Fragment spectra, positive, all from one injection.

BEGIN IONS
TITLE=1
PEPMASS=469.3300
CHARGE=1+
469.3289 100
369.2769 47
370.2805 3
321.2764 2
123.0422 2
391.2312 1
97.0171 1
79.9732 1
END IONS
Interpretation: Likely formula C28H46O4 ([M+Na]+, ion C28H46NaO4+). (p = 0.74). Elutes at 7.6 min.
Peak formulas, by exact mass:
- 123.0422 = C5H8NaO2+
- 321.2764 = C19H38NaO2+ (loss of C9H8O2)
- 369.2769 = C23H38NaO2+ (loss of C5H8O2)
- 469.3289 = C28H46NaO4+ (precursor)

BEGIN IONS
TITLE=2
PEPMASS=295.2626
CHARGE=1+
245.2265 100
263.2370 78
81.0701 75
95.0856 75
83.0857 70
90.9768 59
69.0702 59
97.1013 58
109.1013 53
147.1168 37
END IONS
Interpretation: Tentatively the lipid FA 18:1;O methyl ester (C19H36O3, [M+H-H2O]+). (p = 0.66). Elutes at 7.5 min.
Peak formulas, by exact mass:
- 69.0702 = C5H9+
- 81.0701 = C6H9+
- 83.0857 = C6H11+
- 95.0856 = C7H11+
- 97.1013 = C7H13+ (loss of C12H22O2)
- 109.1013 = C8H13+ (loss of C11H22O2)
- 147.1168 = C11H15+ (loss of C8H20O2)
- 245.2265 = C18H29+ (loss of CH6O2)
- 263.2370 = C18H31O+ (loss of CH4O)

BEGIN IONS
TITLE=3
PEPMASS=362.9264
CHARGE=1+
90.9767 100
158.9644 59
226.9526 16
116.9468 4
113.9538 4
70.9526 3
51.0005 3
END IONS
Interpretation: Likely salt cluster ion: C5H5O10Na6+. (p = 0.94). Elutes at 7.6 min.

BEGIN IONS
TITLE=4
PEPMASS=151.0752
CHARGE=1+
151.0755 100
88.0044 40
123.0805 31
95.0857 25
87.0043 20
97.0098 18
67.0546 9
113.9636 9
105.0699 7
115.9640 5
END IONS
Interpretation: Composition C9H11O2+; not identified further. This scan alone may not settle the call. Elutes at 7.6 min.

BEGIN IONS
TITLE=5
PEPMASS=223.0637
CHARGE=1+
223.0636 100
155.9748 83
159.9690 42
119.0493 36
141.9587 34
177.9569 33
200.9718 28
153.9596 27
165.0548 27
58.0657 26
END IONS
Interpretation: Likely inorganic or metal-containing ion. (p = 0.80). Elutes at 7.6 min.

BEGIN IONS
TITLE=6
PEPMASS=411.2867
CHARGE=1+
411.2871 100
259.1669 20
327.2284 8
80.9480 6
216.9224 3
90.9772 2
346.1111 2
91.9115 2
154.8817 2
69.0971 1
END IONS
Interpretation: Likely formula C25H40O3 ([M+Na]+, ion C25H40NaO3+). This scan alone may not settle the call. (p = 0.73). Elutes at 7.4 min.
Ranked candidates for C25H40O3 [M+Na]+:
- CCC1CC(CC)C2C3CC(CC3C(=O)OCOCC3(C)CC4CCC3C4)C12 (0.09)
- CCC1CC(CC)C2C3CC(CC3C(=O)OCOC3(CC)CC4CCC3C4)C12 (0.08)
- not listed (0.83)
Peak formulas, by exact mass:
- 259.1669 = C15H24NaO2+ (loss of C10H16O)
- 327.2284 = C20H32NaO2+ (loss of C5H8O)
- 411.2871 = C25H40NaO3+ (precursor)

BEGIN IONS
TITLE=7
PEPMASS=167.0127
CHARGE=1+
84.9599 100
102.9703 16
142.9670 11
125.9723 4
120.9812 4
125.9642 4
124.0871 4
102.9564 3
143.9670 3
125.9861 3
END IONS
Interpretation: Likely inorganic or metal-containing ion. (p = 0.80). Elutes at 7.4 min.

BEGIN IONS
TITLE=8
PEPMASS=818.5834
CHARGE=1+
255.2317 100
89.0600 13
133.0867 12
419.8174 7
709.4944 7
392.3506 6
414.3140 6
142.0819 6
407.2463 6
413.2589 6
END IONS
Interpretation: [M+NH4]+ of C40H80O15; probably CCCCCCCCCCCCCC(=O)OCCOCCOCCOCCOCCOCCOCCOCCOCCOCCOCCOCCOCCO or a near isomer. This scan alone may not settle the call. (p = 0.73). Elutes at 7.3 min.
Ranked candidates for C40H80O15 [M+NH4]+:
- CCCCCCCCCCCCCC(=O)OCCOCCOCCOCCOCCOCCOCCOCCOCCOCCOCCOCCOCCO (0.73)
- not listed (0.27)
Peak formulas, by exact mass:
- 89.0600 = C4H9O2+
- 133.0867 = C6H13O3+
- 255.2317 = C16H31O2+

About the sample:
Organism or sample type: Rattus norvegicus
Mass spectrometer: Q Exactive
Preparation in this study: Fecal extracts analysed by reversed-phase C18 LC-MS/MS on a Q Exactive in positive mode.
Treatment: control diet
Setting: chronic disruption of rhythms
Material: feces
Dataset: ONR Primary - Rat - fecal
Tags: ONR, Stool, metabolomics, sleep, GNPS
MassIVE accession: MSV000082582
